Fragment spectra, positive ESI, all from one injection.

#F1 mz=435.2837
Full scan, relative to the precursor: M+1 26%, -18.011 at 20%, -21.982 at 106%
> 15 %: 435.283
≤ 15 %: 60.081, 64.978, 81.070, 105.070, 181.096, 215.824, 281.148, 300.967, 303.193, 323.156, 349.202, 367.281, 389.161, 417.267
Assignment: Ion formula probably C22H40N2NaO5+. This ion alone may not settle the call. Retention time: 6.4 min. CE 40.

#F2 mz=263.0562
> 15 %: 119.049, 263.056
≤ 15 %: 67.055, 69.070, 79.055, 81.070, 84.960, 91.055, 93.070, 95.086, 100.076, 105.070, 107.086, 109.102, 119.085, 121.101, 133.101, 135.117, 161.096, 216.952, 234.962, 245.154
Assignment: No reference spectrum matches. No confident formula. Low-mass fragments fit 119.085 C9H11+, 105.070 C8H9+, 100.076 C5H10NO+, 93.070 C7H9+, 91.055 C7H7+, 79.055 C6H7+, 67.055 C5H7+. The spectrum may be mixed. Retention time: 6.4 min. CE 40.

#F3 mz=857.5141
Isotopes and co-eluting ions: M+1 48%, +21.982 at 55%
> 15 %: 283.019 [C6H13NaO9P+], 857.515 [precursor]
≤ 15 %: 67.055 [C5H7+], 71.086, 81.070 [C6H9+], 93.071, 95.086 [C7H11+], 109.101 [C8H13+], 120.966, 134.903, 203.052, 206.927, 281.193, 300.922, 300.982, 575.503, 597.485
Assignment: Likely formula C43H79O13P ([M+Na]+, ion C43H79NaO13P+). Confidence 0.90. Retention time: 6.4 min. CE 40.

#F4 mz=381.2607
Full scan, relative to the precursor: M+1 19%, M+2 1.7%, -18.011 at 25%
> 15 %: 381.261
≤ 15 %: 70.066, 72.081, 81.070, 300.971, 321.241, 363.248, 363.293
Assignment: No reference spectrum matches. No confident formula. Neutral losses: C2H4O2 to 321.241. Low-mass fragments fit 81.070 C6H9+, 72.081 C4H10N+, 70.066 C4H8N+. Retention time: 6.4 min. CE 40.

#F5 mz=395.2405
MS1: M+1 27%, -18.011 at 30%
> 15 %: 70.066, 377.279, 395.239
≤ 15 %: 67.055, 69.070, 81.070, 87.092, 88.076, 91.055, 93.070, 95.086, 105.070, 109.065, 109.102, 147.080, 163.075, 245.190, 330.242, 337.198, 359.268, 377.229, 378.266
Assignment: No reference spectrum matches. No confident formula. Low-mass fragments fit 109.102 C8H13+, 109.065 C7H9O+, 105.070 C8H9+, 95.086 C7H11+, 93.070 C7H9+, 91.055 C7H7+, 88.076 C4H10NO+, 87.092 C4H11N2+, 81.070 C6H9+, 70.066 C4H8N+, 69.070 C5H9+, 67.055 C5H7+. Retention time: 6.4 min. CE 40.

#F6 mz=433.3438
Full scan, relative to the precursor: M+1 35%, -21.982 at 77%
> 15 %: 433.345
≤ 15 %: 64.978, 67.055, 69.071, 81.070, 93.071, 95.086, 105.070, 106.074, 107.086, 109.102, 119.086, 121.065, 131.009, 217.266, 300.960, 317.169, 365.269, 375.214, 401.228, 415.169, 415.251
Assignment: Ion formula probably C29H46NaO+. This ion alone may not settle the call. Retention time: 6.4 min. CE 40.

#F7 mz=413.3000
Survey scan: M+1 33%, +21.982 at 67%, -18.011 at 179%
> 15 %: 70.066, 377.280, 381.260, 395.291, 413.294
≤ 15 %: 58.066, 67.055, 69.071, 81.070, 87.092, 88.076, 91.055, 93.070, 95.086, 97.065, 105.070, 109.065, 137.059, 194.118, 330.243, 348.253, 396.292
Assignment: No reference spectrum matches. Ranked ion formulas (unconfirmed): C22H41N2O5+, score 0.88. If right, neutral C22H40N2O5, [M+H]+. Under C22H41N2O5+: fragment formulas: 395.291 C22H39N2O4+, 377.280 C22H37N2O3+, 330.243 C21H32NO2+, 194.118 C11H16NO2+, 137.059 C8H9O2+, 109.065 C7H9O+, 105.070 C8H9+, 97.065 C6H9O+, 95.086 C7H11+, 93.070 C7H9+, 91.055 C7H7+, 88.076 C4H10NO+, 81.070 C6H9+, 70.066 C4H8N+, 69.071 C5H9+, 67.055 C5H7+, 58.066 C3H8N+. Neutral losses: H2O to 395.291, 2 H2O to 377.280. Retention time: 6.4 min. CE 40.

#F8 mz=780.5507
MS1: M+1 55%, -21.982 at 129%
> 15 %: 67.055 [C5H7+], 81.070 [C6H9+], 86.097 [C5H12N+], 95.086 [C7H11+], 146.982 [C2H5NaO4P+], 184.074, 300.948, 597.486, 721.477 [C39H71NaO8P+ (loss of C3H9N)], 780.553 [precursor]
≤ 15 %: 57.070 [C4H9+], 69.071 [C5H9+], 71.074, 71.086 [C5H11+], 83.086 [C6H11+], 93.070 [C7H9+], 125.000, 126.038, 203.953, 300.991, 715.195, 717.811
Assignment: Likely formula C42H80NO8P ([M+Na]+, ion C42H80NNaO8P+). Confidence 0.87. Retention time: 6.4 min. CE 40.

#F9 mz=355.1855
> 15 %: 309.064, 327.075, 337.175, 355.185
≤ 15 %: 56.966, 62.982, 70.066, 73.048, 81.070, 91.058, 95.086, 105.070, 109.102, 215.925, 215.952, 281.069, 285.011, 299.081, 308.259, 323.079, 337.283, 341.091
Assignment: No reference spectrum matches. No confident formula. Low-mass fragments fit 109.102 C8H13+, 105.070 C8H9+, 95.086 C7H11+, 81.070 C6H9+, 70.066 C4H8N+. The spectrum may be mixed. Retention time: 6.4 min. CE 40.

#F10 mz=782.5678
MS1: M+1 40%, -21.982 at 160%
> 15 %: 71.073, 81.070 [C6H9+], 86.097 [C5H12N+], 95.086 [C7H11+], 146.982 [C2H5NaO4P+], 184.073, 215.998, 216.025, 577.514, 599.500, 723.492, 782.572 [precursor]
≤ 15 %: 55.055 [C4H7+], 57.070 [C4H9+], 67.055 [C5H7+], 69.071 [C5H9+], 71.086 [C5H11+], 83.086 [C6H11+], 85.102 [C6H13+], 109.101 [C8H13+], 125.000, 300.953
Assignment: Ion formula probably C42H82NNaO8P+. Confidence 0.64. Retention time: 6.4 min. CE 40.

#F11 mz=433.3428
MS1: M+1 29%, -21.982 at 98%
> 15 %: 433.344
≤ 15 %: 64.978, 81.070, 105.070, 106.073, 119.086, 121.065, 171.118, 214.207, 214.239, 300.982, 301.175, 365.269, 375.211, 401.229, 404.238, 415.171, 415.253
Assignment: Ion formula probably C29H46NaO+. This ion alone may not settle the call. Retention time: 6.4 min. CE 40.

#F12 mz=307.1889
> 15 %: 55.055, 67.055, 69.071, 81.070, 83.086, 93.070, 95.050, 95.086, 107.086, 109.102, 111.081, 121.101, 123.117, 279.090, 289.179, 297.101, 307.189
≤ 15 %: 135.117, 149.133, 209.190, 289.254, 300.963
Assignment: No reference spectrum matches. No confident formula. Neutral losses: H2O to 289.179. Low-mass fragments fit 149.133 C11H17+, 135.117 C10H15+, 123.117 C9H15+, 121.101 C9H13+, 111.081 C7H11O+, 109.102 C8H13+, 107.086 C8H11+, 95.086 C7H11+, 95.050 C6H7O+, 93.070 C7H9+, 83.086 C6H11+, 81.070 C6H9+, 69.071 C5H9+, 67.055 C5H7+, 55.055 C4H7+. The spectrum may be mixed. Retention time: 6.4 min. CE 40.

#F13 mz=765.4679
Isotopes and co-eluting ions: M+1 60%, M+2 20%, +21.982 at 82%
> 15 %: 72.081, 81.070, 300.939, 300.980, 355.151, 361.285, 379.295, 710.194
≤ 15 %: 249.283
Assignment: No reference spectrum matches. No confident formula. Low-mass fragments fit 81.070 C6H9+, 72.081 C4H10N+. Retention time: 6.4 min. CE 40.

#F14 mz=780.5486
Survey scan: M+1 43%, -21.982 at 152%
> 15 %: 57.071 [C4H9+], 67.055 [C5H7+], 81.070 [C6H9+], 86.097 [C5H12N+], 95.086 [C7H11+], 146.982 [C2H5NaO4P+], 184.073, 300.963, 597.482, 721.476, 780.553 [precursor]
≤ 15 %: 71.074, 71.086 [C5H11+], 79.055 [C6H7+], 85.101 [C6H13+], 93.070 [C7H9+], 109.101 [C8H13+], 125.001, 185.078, 541.794, 575.504, 598.488
Assignment: Likely formula C42H80NO8P ([M+Na]+, ion C42H80NNaO8P+). Confidence 0.88. Retention time: 6.4 min. CE 40.

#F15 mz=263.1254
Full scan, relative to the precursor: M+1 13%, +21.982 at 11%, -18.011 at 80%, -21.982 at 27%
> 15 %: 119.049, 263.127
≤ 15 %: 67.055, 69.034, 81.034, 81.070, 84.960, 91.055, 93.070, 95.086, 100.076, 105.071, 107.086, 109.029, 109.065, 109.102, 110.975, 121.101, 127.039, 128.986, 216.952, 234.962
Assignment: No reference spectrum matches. No confident formula. Low-mass fragments fit 127.039 C6H7O3+, 121.101 C9H13+, 109.102 C8H13+, 109.065 C7H9O+, 109.029 C6H5O2+, 107.086 C8H11+, 105.071 C8H9+, 100.076 C5H10NO+, 95.086 C7H11+, 93.070 C7H9+, 91.055 C7H7+, 81.070 C6H9+, 81.034 C5H5O+, 69.034 C4H5O+, 67.055 C5H7+. Retention time: 6.4 min. CE 40.

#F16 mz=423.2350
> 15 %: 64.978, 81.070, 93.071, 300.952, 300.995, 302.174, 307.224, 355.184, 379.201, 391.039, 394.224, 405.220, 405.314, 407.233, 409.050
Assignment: Ion formula probably C21H36NaO7+. This ion alone may not settle the call. The spectrum may be mixed. Retention time: 6.4 min. CE 40.

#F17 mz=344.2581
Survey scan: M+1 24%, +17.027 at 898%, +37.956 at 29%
> 15 %: 344.258 [precursor]
≤ 15 %: 55.055 [C4H7+], 67.055 [C5H7+], 69.071 [C5H9+], 70.066 [C4H8N+], 72.082 [C4H10N+], 81.071 [C6H9+], 93.070 [C7H9+], 95.086 [C7H11+], 105.070 [C8H9+], 147.081 [C10H11O+], 164.071 [C9H10NO2+], 175.076 [C11H11O2+], 176.071 [C10H10NO2+], 178.086 [C10H12NO2+], 204.103 [C12H14NO2+], 204.138 [C13H18NO+], 206.118 [C12H16NO2+], 214.015, 218.118 [C13H16NO2+], 245.190 [C17H25O+ (loss of C5H9NO)], 302.212 [C19H28NO2+ (loss of C3H6)]
Assignment: Ion formula probably C22H34NO2+. Confidence 0.81. Retention time: 6.4 min. CE 40.

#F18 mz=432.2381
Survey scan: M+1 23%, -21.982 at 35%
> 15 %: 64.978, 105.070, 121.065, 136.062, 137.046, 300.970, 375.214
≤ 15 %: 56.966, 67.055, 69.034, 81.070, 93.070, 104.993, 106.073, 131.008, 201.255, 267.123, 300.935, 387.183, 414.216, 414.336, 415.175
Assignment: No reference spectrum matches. No confident formula. Low-mass fragments fit 137.046 C5H5N4O+, 136.062 C5H6N5+, 121.065 C8H9O+, 105.070 C8H9+, 93.070 C7H9+, 81.070 C6H9+, 69.034 C4H5O+. Retention time: 6.4 min. CE 40.

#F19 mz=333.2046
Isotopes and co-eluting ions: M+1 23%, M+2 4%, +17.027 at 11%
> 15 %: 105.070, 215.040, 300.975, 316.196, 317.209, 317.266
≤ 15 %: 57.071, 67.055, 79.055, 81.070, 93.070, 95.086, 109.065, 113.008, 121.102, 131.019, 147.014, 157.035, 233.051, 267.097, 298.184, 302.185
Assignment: Ion formula probably C18H30NaO4+. The call may need more than this one scan. Some main peaks are unassigned, so the spectrum may be mixed. Retention time: 6.4 min. CE 40.

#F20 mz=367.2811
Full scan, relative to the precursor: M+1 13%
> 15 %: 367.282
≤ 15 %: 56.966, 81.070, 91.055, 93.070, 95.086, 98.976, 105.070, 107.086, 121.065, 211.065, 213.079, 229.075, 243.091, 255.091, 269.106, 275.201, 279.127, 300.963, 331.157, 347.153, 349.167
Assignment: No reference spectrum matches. No confident formula. Low-mass fragments fit 107.086 C8H11+, 105.070 C8H9+, 95.086 C7H11+, 93.070 C7H9+, 91.055 C7H7+, 81.070 C6H9+. Retention time: 6.4 min. CE 40.

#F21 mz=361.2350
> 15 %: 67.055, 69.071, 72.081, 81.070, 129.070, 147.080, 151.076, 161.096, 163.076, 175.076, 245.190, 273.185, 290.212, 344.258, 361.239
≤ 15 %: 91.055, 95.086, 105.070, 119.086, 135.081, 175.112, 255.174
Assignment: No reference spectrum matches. No confident formula. Low-mass fragments fit 135.081 C9H11O+, 129.070 C10H9+, 119.086 C9H11+, 105.070 C8H9+, 95.086 C7H11+, 91.055 C7H7+, 81.070 C6H9+, 72.081 C4H10N+, 69.071 C5H9+, 67.055 C5H7+. The spectrum may be mixed. Retention time: 6.4 min. CE 40.

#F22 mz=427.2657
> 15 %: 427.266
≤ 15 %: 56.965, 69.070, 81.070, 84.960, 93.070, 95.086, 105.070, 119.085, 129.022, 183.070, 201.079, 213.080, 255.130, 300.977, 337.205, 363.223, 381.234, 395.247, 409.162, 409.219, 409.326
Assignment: Ion formula probably C21H40NaO7+. A better scan would help confirm this. The spectrum may be mixed. Retention time: 6.4 min. CE 40.

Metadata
Organism: Triticum aestivum
Acquired on: Thermo Q Exactive HF-X Orbitrap
Strain: Zhoumai 22
Material: grain
Extract: 80% methanol
Method: positive polarity, C18
Run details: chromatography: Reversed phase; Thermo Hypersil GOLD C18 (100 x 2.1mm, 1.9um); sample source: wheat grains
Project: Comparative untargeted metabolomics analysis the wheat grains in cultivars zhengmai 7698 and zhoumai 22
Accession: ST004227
